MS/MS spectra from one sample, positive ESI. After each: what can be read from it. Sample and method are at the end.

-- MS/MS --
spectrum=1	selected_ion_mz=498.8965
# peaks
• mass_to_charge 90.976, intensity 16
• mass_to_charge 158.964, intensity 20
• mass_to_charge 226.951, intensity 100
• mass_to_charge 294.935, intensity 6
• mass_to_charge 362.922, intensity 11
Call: Likely inorganic or metal-containing ion. Retention 10.1 min.

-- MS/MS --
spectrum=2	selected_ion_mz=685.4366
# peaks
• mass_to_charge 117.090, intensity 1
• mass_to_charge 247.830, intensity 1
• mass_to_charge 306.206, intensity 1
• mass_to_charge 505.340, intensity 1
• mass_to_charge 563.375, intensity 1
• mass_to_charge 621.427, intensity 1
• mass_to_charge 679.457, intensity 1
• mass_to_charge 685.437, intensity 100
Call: Ion formula probably C42H63NaO4P+. This ion alone may not settle the call. Retention 10.3 min.

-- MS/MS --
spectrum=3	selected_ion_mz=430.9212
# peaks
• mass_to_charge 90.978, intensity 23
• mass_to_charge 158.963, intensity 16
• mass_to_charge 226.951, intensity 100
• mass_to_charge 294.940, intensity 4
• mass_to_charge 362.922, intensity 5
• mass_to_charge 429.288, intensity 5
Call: Likely inorganic or metal-containing ion. Retention 10.1 min.

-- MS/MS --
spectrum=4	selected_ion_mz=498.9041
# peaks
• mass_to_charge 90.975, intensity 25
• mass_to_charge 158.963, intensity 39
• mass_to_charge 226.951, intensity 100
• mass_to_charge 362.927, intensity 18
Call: Likely inorganic or metal-containing ion. Retention 10.2 min.

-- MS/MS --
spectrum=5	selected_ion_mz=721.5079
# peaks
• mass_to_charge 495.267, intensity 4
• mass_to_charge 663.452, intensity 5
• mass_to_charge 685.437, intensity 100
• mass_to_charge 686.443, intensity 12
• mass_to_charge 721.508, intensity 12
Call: Ion formula probably C44H70N2O4P+. This ion alone may not settle the call. Much of the strong signal is not assigned to this ion. Retention 10.3 min.

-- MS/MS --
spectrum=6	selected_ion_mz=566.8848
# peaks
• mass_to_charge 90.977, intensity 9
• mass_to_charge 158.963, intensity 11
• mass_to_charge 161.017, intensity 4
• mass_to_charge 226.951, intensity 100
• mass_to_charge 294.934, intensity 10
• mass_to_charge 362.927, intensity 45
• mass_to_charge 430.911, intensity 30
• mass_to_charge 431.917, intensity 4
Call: Likely inorganic or metal-containing ion. Retention 10.1 min.

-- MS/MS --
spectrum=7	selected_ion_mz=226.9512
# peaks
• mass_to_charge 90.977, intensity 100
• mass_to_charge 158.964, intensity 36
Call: Likely inorganic or metal-containing ion. Retention 10.2 min.

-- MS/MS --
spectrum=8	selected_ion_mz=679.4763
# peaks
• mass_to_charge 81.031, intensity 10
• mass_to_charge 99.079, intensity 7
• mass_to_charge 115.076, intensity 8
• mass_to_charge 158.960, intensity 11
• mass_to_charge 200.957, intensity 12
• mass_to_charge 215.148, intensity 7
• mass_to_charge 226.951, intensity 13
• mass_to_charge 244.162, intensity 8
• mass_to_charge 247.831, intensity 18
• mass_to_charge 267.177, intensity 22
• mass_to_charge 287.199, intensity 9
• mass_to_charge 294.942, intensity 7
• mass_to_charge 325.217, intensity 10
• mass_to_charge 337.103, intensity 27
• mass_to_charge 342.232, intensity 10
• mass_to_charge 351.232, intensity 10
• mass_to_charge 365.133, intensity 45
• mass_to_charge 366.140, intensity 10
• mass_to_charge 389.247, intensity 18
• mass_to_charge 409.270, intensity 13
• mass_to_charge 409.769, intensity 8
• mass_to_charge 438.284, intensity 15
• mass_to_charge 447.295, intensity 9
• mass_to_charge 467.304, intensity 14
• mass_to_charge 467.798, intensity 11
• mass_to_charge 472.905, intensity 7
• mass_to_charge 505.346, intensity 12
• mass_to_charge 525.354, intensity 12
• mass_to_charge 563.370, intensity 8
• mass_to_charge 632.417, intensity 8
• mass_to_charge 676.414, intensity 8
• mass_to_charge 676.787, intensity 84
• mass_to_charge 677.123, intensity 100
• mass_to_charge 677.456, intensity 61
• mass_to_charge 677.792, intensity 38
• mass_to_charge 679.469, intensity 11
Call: Fragments with one fitting formula: 115.076 C6H11O2+. Retention 10.2 min.

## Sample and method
Source: Homo sapiens
Instrument: maXis
Sample metadata: material: feces
Title: Danone fermentation study
Keywords: fecal, fermentation, fermented foods
Accession: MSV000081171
